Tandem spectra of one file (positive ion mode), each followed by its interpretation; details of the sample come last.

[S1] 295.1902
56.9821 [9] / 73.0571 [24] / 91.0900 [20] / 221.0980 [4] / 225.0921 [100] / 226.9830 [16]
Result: Reads as siloxane background ion. This scan alone may not settle the call. Retention 2289 s.

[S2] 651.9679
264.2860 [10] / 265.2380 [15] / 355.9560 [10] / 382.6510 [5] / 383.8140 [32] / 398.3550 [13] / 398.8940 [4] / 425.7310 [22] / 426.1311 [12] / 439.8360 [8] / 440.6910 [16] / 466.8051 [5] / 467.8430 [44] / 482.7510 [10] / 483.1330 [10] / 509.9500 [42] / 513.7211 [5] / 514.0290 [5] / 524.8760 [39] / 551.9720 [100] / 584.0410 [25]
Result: Reads as inorganic or metal-containing ion. Retention 2289 s.

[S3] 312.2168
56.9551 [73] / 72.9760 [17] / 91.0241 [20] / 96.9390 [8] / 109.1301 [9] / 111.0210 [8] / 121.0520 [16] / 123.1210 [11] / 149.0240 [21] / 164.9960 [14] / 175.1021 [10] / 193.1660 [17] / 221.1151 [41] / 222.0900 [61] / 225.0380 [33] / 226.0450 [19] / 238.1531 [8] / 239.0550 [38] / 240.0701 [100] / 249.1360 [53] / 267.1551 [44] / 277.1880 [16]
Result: Tentative composition C17H30NO4+. Some main peaks are unassigned, so the spectrum may be mixed. Retention 2289 s.

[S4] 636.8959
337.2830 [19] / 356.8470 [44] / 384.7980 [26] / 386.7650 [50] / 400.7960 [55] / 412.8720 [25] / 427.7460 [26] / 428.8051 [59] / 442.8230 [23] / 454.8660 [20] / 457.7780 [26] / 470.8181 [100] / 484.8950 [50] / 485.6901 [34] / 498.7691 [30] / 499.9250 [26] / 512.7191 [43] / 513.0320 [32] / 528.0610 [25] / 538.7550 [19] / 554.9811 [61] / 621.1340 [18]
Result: Reads as inorganic or metal-containing ion. Retention 2287 s.

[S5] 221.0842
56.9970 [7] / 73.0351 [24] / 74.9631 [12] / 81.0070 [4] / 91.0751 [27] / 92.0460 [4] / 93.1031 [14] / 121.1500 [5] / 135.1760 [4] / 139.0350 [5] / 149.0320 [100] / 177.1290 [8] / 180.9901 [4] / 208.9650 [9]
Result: Not annotated. Retention 2287 s.

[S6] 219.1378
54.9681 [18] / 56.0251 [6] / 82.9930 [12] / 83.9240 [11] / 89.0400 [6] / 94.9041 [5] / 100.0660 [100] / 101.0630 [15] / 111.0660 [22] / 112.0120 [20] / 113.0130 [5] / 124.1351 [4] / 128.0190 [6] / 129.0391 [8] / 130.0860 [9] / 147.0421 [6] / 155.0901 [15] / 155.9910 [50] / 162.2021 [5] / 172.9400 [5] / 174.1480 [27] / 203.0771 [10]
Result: Unknown. Retention 2289 s.

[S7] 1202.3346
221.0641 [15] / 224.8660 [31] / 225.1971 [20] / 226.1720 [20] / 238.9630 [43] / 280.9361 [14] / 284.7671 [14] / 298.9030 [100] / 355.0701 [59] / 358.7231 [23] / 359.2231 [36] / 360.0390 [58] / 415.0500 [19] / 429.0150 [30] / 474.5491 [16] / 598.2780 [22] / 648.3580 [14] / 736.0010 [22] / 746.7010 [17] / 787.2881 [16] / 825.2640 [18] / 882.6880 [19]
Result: Reads as siloxane background ion. This scan alone may not settle the call. Retention 2288 s.

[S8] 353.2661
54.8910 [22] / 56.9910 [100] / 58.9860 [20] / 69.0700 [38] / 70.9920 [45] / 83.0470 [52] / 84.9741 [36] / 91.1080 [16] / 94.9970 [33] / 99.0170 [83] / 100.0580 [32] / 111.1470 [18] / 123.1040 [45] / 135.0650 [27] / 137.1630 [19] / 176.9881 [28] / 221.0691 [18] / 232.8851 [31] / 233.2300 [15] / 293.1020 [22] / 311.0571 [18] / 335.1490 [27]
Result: Not annotated. Retention 2287 s.

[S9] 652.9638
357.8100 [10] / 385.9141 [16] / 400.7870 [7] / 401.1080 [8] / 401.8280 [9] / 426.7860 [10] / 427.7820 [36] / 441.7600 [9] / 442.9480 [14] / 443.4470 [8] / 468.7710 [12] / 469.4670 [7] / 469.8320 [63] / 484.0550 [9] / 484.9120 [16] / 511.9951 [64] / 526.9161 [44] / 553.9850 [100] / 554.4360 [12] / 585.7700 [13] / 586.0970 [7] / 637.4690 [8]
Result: Reads as inorganic or metal-containing ion. Retention 2287 s.

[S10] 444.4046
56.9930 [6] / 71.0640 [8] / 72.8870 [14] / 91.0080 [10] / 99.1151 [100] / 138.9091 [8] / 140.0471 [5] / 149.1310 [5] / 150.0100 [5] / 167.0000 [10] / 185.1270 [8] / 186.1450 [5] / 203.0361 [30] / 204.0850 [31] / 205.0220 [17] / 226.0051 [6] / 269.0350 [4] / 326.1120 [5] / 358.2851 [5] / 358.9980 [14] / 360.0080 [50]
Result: Tentative composition C26H54NO4+. Some main peaks are unassigned, so the spectrum may be mixed. Retention 2287 s.

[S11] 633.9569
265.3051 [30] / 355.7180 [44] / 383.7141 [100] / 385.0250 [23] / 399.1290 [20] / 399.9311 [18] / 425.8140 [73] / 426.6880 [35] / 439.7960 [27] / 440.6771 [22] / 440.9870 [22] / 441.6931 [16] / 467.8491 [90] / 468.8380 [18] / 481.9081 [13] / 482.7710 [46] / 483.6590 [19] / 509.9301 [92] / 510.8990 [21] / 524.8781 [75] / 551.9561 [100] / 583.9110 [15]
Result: Reads as inorganic or metal-containing ion. Retention 2288 s.

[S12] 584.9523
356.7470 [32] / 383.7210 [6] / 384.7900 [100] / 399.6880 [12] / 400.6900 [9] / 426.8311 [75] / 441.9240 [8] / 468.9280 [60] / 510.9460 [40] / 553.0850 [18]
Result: Reads as inorganic or metal-containing ion. Retention 2287 s.

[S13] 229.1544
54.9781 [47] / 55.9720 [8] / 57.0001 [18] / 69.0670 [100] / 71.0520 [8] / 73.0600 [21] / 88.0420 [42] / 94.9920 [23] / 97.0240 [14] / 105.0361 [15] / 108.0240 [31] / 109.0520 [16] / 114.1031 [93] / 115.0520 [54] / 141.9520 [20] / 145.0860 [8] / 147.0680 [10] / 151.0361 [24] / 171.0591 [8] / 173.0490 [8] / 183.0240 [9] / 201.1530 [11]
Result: Tentative composition C11H21N2O3+. This scan alone may not settle the call. Retention 2287 s.

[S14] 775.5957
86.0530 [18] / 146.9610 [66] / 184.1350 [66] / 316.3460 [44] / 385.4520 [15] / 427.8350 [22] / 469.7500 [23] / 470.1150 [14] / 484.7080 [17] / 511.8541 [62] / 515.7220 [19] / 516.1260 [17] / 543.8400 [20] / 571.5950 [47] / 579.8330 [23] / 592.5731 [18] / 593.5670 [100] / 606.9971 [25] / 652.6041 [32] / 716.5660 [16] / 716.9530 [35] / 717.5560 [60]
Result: Tentative composition C42H84N2O8P+. Some main peaks are unassigned, so the spectrum may be mixed. Retention 2288 s.

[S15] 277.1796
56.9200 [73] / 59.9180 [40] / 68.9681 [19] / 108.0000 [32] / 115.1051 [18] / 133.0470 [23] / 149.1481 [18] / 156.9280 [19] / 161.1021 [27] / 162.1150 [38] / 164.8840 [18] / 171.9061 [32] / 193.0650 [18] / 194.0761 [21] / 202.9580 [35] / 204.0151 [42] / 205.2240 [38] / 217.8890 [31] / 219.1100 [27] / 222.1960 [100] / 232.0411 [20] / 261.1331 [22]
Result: Tentative composition C17H25O3+. This ion alone may not settle the call. Some main peaks are unassigned, so the spectrum may be mixed. Retention 2287 s.

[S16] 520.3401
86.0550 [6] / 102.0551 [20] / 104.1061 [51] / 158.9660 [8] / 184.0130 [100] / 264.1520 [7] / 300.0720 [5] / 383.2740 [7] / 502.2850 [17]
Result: Likely formula C26H50NO7P ([M+H]+, ion C26H51NO7P+). Retention 2289 s.
Peak formulas, by exact mass: m/z 102.0551 C4H8NO2+; m/z 104.1061 C5H14NO+

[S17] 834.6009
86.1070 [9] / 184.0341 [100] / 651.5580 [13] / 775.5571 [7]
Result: Tentative composition C48H85NO8P+. This scan alone may not settle the call. Retention 2288 s.

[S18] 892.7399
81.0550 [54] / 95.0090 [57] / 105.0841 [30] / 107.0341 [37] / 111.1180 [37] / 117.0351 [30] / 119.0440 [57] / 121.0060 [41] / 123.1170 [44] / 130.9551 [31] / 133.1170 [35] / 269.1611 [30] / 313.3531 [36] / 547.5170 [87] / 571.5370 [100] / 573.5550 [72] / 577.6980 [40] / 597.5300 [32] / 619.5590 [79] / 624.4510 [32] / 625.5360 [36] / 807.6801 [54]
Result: Tentative composition C57H98NO6+. Retention 2289 s.

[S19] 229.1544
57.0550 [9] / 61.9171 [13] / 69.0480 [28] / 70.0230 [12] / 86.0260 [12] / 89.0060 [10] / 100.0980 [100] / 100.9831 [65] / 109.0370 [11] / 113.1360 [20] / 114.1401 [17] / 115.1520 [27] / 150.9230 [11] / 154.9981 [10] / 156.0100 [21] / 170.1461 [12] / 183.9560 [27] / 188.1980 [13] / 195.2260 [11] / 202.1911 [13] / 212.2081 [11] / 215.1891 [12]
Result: Tentative composition C11H21N2O3+. This scan alone may not settle the call. Some main peaks are unassigned, so the spectrum may be mixed. Retention 2288 s.

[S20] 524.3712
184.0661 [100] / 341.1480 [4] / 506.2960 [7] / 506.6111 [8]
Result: The ion is C26H55NO7P+. This scan alone may not settle the call. Retention 2289 s.

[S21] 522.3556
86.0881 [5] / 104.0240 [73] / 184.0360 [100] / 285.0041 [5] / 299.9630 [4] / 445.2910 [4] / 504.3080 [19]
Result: Tentative composition C26H53NO7P+. This scan alone may not settle the call. Retention 2289 s.
Peak formulas, by exact mass: m/z 184.0360 C4H11NO5P+

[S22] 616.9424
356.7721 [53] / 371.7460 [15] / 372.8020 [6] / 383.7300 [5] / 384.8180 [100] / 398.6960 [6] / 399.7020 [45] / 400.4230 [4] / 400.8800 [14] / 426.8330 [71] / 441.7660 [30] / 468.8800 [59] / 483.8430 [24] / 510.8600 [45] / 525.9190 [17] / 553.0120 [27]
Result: Reads as inorganic or metal-containing ion. Retention 2289 s.

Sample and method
Organism or sample type: Homo sapiens
Instrument: Orbitrap Eclipse
Study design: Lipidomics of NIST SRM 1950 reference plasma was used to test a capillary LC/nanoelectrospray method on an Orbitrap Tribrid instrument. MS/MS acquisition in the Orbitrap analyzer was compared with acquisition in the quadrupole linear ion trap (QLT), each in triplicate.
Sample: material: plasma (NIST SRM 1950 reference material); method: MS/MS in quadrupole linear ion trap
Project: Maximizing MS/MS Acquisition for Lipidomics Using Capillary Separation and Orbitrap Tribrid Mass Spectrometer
